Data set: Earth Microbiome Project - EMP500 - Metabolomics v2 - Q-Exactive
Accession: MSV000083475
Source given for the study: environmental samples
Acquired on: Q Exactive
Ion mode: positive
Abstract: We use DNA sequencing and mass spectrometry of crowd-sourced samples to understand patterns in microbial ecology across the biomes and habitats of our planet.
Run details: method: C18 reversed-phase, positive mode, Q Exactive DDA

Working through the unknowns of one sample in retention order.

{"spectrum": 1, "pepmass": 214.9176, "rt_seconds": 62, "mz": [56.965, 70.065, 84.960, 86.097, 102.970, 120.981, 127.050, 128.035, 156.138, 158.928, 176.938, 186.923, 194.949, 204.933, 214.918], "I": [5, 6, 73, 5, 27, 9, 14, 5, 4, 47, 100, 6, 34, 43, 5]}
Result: Reads as inorganic or metal-containing ion.

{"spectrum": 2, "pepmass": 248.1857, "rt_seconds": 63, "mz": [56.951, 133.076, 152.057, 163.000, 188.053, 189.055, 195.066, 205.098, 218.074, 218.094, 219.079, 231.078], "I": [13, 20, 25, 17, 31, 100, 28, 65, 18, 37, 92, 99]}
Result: Ion formula probably C12H26NO4+. Some main peaks are unassigned, so the spectrum may be mixed.

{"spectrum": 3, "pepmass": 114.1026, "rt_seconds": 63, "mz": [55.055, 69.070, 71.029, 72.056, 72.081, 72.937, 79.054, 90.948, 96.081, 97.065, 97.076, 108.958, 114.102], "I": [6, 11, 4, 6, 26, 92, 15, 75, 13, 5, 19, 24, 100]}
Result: Ion formula probably C5H12N3+.

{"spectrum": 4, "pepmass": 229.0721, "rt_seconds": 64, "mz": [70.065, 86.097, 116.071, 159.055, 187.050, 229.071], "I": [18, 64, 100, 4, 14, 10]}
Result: Ion formula C11H9N4O2+; adduct and structure open. This scan alone may not settle the call.

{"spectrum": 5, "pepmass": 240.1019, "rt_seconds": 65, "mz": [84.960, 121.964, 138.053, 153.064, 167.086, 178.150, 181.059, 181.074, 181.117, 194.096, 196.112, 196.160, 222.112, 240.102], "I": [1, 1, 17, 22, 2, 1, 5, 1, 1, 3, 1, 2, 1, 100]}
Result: Ion formula probably C15H14NO2+. Another ion of the same compound would help confirm this.

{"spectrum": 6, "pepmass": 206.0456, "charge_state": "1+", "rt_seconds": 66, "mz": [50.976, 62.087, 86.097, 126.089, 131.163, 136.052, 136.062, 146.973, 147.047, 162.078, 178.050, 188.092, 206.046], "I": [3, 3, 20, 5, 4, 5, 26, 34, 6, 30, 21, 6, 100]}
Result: Ion formula probably C10H8NO4+. This scan alone may not settle the call.

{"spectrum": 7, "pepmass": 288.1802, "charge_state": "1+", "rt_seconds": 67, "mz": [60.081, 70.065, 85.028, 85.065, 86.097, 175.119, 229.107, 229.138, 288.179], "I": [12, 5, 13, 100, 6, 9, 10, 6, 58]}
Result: Tentative formulas, best first: C14H26NO5+ 0.79. If right, neutral C14H25NO5, [M+H]+. Under C14H26NO5+: peaks explained: 229.107 C11H17O5+, 86.097 C5H12N+, 85.065 C5H9O+, 85.028 C4H5O2+, 70.065 C4H8N+, 60.081 C3H10N+.

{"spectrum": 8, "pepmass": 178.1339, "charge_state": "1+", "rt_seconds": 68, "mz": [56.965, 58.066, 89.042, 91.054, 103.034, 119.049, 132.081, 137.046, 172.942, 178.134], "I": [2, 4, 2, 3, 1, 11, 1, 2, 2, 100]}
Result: Ion formula probably C10H16N3+. This scan alone may not settle the call.

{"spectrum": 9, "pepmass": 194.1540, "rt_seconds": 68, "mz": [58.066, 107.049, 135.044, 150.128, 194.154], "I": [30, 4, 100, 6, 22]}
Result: Ion formula probably C12H20NO+.

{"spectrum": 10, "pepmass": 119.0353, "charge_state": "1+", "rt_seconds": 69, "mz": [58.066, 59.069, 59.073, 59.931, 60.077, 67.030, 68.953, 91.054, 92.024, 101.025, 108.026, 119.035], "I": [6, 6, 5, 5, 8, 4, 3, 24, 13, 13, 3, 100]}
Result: Ion formula C5H3N4+; adduct and structure open. Another ion of the same compound would help confirm this.

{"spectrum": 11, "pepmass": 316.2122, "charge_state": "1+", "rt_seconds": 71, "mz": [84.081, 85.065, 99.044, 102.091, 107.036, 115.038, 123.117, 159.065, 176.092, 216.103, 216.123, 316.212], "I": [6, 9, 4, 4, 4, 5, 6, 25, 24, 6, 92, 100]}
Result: Tentatively COC(=O)CCC(=O)OCCN1C(C)(C)CC(O)CC1(C)C (C16H29NO5, [M+H]+).
Annotated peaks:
84.081 = C5H10N+
85.065 = C5H9O+
99.044 = C5H7O2+
102.091 = C5H12NO+
115.038 = C5H7O3+
159.065 = C7H11O4+
176.092 = C7H14NO4+
216.123 = C10H18NO4+
316.212 = precursor
Structure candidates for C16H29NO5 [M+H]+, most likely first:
COC(=O)CCC(=O)OCCN1C(C)(C)CC(O)CC1(C)C (65%)
C=C(CC(=O)OC)OOCCN1C(C)(C)CC(O)CC1(C)C (6%)
COC(=O)CCC(=O)OCCN1C(C)(C)CCC(O)C1(C)C (3%)
something else (26%)

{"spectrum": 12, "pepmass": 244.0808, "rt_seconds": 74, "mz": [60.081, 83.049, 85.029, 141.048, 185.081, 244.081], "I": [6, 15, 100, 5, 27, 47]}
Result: C9H11N5NaO2+; most likely C9H11N5O2 as [M+Na]+. No structure assigned. Likely class: Pteridines and derivatives. Another ion of the same compound would help confirm this.
Annotated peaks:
83.049 = C5H7O+
85.029 = C4H5O2+
244.081 = precursor

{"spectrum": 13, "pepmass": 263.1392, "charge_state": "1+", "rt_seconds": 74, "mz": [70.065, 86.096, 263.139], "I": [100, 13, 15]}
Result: Ion formula probably C14H19N2O3+.
Annotated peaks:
70.065 = C4H8N+
86.096 = C5H12N+
263.139 = precursor

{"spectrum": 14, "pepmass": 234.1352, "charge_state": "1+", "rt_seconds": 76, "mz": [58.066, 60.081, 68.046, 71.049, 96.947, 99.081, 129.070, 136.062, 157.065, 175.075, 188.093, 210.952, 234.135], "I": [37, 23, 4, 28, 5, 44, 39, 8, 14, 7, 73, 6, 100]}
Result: Tentative formulas, best first: C11H16N5O+ 0.71. Under C11H16N5O+: main product ions: 188.093 C9H10N5+, 136.062 C5H6N5+, 99.081 C6H11O+, 71.049 C4H7O+, 60.081 C3H10N+, 58.066 C3H8N+. Neutral losses: C2H6O to 188.093.

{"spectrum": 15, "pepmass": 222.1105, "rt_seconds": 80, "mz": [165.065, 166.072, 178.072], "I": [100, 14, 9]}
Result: Ion formula probably C10H17NNaO3+. Another ion of the same compound would help confirm this. Some main peaks are unassigned, so the spectrum may be mixed.
